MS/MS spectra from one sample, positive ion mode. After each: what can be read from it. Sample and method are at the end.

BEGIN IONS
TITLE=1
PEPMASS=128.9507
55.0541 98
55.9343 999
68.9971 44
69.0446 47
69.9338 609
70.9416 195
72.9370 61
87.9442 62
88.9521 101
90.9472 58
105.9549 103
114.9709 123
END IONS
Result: Likely inorganic or metal-containing ion. RT = 1.4 min

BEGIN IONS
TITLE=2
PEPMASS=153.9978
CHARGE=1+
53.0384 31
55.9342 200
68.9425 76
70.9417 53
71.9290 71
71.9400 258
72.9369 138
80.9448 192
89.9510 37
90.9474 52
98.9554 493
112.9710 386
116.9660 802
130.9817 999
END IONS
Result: Likely inorganic or metal-containing ion. RT = 1.4 min

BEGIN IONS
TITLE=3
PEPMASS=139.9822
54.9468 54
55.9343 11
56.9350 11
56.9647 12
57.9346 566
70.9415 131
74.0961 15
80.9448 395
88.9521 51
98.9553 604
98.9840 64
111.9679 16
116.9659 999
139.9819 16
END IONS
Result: Likely inorganic or metal-containing ion. RT = 1.4 min

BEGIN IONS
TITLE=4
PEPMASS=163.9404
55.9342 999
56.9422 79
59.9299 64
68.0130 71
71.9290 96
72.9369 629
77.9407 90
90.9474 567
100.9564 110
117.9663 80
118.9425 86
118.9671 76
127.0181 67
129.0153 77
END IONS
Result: Likely inorganic or metal-containing ion. RT = 1.4 min

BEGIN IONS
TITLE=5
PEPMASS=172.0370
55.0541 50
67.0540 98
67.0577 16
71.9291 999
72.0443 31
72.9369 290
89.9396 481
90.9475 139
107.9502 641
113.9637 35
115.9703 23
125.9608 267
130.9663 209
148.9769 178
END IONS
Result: The ion is C8H7NNaO2+. This ion alone may not settle the call. Much of the strong signal is not assigned to this ion. RT = 1.4 min

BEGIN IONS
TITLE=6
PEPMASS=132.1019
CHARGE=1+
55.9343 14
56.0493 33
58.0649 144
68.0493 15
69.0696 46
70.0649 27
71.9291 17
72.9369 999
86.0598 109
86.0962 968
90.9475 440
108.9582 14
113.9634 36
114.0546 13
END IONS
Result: Likely formula C6H13NO2 ([M+H]+, ion C6H14NO2+). Much of the strong signal is not assigned to this ion. RT = 1.3 min

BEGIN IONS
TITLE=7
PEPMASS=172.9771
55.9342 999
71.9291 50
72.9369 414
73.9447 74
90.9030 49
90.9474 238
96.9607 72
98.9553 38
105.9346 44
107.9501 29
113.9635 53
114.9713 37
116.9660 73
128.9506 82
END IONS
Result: Likely inorganic or metal-containing ion. RT = 1.4 min

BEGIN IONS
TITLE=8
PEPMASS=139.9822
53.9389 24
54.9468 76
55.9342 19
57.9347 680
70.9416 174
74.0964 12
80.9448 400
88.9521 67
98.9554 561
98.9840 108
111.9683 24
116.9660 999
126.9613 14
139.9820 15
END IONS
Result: Likely inorganic or metal-containing ion. RT = 1.4 min

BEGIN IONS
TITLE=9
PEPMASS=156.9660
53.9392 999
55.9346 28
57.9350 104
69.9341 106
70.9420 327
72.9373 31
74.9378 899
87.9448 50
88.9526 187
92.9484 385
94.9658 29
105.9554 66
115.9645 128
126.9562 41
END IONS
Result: Likely inorganic or metal-containing ion. RT = 1.4 min

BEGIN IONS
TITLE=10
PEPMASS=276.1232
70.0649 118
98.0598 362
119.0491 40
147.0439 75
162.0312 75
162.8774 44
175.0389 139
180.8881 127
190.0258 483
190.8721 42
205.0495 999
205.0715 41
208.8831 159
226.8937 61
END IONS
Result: Tentatively COc1cc2c(cc1C=CC(=O)N1CCCC1)OCO2 or a related isomer (C15H17NO4, [M+H]+). RT = 1.4 min.
Structure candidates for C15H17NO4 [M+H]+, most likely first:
  COc1cc2c(cc1C=CC(=O)N1CCCC1)OCO2 0.23
  COc1cc(C=CC(=O)N2CCCC2)cc2c1OCO2 0.05
  none of these 0.72
Annotated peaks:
  205.0495 C11H9O4+ (C4H9N lost)
  190.0258 C10H6O4+•
  175.0389 C10H7O3+
  147.0439 C9H7O2+
  119.0491 C8H7O+
  98.0598 C5H8NO+
  70.0649 C4H8N+

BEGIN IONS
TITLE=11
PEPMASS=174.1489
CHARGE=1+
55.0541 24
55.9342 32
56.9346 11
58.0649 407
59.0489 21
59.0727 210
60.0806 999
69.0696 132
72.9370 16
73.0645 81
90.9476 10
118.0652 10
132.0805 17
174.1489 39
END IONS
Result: Likely formula C9H19NO2 ([M+H]+, ion C9H20NO2+). Likely class: Carboxylic acids and derivatives. RT = 1.5 min.
Structure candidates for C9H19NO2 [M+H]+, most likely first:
  3-methyl-2-(trimethylammonio)pentanoate, CCC(C)C(C(=O)[O-])[N+](C)(C)C 0.18
  [(1S)-1-carboxy-3-methylbutyl]-trimethylazanium, CC(C)CC(C(=O)[O-])[N+](C)(C)C 0.11
  none of these 0.71
Annotated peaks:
  174.1489 C9H20NO2+ (precursor)
  73.0645 C4H9O+
  69.0696 C5H9+
  60.0806 C3H10N+
  58.0649 C3H8N+

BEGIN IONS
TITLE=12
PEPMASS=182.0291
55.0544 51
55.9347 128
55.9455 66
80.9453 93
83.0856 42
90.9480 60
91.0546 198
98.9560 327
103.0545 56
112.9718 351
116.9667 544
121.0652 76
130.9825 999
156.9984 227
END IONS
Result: Likely inorganic or metal-containing ion. RT = 1.3 min

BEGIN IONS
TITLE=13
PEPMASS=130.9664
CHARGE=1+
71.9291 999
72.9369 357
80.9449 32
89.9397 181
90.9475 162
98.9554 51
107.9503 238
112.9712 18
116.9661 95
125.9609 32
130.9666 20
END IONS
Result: Likely inorganic or metal-containing ion. RT = 1.4 min

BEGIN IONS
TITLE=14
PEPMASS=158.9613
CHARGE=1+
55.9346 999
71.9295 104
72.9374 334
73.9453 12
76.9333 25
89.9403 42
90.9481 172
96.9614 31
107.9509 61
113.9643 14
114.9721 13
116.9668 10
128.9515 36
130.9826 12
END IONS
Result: Likely inorganic or metal-containing ion. RT = 1.4 min

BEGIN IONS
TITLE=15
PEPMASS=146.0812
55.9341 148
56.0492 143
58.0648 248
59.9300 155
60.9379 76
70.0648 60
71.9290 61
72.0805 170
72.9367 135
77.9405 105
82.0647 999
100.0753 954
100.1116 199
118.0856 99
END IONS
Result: Likely formula C6H11NO3 ([M+H]+, ion C6H12NO3+). Likely class: Carboxylic acids and derivatives. RT = 1.4 min.
Structure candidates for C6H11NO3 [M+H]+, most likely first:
  CN1CC(O)CC1C(=O)O 0.14
  O=C(O)C1CCC(O)CN1 0.04
  none of these 0.82
Annotated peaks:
  118.0856 C5H12NO2+ (CO lost)
  100.0753 C5H10NO+ (CH2O2 lost)
  82.0647 C5H8N+ (CH2O2 + H2O lost)
  72.0805 C4H10N+ (C2H2O3 lost)
  70.0648 C4H8N+ (C2H4O3 lost)
  58.0648 C3H8N+ (C3H4O3 lost)
  56.0492 C3H6N+ (C3H6O3 lost)

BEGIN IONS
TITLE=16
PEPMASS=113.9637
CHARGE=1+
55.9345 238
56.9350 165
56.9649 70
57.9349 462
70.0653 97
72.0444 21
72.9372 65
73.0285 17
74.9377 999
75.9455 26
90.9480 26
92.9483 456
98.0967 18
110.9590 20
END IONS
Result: Likely inorganic or metal-containing ion. RT = 1.4 min

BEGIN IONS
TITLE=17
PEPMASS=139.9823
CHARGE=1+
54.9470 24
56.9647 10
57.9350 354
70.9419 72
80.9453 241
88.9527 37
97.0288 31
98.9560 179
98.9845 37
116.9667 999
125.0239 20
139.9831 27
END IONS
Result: Likely inorganic or metal-containing ion. RT = 1.4 min

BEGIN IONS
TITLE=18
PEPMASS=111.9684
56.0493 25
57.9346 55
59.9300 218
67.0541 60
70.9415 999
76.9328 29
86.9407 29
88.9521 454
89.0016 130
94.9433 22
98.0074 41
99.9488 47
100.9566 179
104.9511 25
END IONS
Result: Likely inorganic or metal-containing ion. RT = 1.4 min

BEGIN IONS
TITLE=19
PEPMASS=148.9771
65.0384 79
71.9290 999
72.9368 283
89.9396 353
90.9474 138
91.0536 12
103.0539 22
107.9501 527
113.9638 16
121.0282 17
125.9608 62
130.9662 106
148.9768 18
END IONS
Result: Likely inorganic or metal-containing ion. RT = 1.5 min

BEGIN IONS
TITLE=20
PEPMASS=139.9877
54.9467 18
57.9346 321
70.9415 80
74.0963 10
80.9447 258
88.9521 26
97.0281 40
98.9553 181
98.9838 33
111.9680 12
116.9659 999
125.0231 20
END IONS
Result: Likely inorganic or metal-containing ion. RT = 1.5 min

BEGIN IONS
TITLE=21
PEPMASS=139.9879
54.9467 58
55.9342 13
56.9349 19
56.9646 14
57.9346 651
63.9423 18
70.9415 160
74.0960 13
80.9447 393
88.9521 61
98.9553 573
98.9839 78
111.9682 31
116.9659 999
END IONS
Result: Likely inorganic or metal-containing ion. RT = 1.4 min

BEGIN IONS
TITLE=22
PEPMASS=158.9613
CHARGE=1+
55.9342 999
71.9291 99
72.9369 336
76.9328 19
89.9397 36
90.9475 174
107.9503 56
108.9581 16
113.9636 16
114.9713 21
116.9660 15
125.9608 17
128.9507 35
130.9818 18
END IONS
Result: Likely inorganic or metal-containing ion. RT = 1.4 min

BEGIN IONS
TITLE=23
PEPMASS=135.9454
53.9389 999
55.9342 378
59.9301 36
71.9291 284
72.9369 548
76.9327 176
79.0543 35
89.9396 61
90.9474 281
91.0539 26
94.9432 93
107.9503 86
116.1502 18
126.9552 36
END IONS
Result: Likely inorganic or metal-containing ion. RT = 1.5 min

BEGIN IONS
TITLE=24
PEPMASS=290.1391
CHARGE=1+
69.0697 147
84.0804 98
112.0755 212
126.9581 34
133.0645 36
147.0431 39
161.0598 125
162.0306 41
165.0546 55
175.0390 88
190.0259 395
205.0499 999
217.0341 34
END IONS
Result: Tentatively COc1cc2c(cc1C=CC(=O)N1CCCCC1)OCO2 or a related isomer (C16H19NO4, [M+H]+). RT = 1.5 min.
Structure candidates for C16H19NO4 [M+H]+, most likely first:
  COc1cc2c(cc1C=CC(=O)N1CCCCC1)OCO2 0.40
  COc1cc(C=CC(=O)N2CCCCC2)cc2c1OCO2 0.04
  none of these 0.56
Annotated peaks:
  205.0499 C11H9O4+ (C5H11N lost)
  190.0259 C10H6O4+•
  175.0390 C10H7O3+
  165.0546 C9H9O3+
  161.0598 C10H9O2+
  112.0755 C6H10NO+
  84.0804 C5H10N+
  69.0697 C5H9+

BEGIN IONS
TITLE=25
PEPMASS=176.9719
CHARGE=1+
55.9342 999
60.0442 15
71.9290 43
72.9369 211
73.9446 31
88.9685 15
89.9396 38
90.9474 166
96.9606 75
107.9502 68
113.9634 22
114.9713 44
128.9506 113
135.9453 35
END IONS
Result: Likely inorganic or metal-containing ion. RT = 1.3 min

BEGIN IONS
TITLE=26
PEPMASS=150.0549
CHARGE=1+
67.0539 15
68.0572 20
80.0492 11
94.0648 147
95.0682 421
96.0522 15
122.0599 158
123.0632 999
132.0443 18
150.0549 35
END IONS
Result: The ion is C8H8NO2+. Much of the strong signal is not assigned to this ion. RT = 1.3 min

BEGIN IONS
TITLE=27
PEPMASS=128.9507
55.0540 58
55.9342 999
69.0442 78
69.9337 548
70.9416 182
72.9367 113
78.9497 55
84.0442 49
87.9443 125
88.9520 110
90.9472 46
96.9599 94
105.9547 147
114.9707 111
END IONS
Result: Likely inorganic or metal-containing ion. RT = 1.4 min

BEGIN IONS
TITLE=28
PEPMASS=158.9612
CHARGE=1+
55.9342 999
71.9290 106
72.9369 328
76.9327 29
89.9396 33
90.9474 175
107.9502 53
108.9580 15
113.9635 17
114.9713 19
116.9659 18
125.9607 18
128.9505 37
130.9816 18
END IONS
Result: Likely inorganic or metal-containing ion. RT = 1.3 min

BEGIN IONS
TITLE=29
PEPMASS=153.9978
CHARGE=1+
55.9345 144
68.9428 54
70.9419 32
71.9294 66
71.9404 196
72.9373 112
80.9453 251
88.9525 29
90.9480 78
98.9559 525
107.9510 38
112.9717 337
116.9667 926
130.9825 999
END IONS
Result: Likely inorganic or metal-containing ion. RT = 1.4 min

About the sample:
Organism or sample type: Piper
MS platform: Orbitrap ID-X
Preparation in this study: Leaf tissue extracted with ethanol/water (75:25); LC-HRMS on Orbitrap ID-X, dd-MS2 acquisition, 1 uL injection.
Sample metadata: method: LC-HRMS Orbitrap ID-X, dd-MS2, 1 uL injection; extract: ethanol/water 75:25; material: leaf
Project: Piper Plants LC-HRMS Screening
Tags: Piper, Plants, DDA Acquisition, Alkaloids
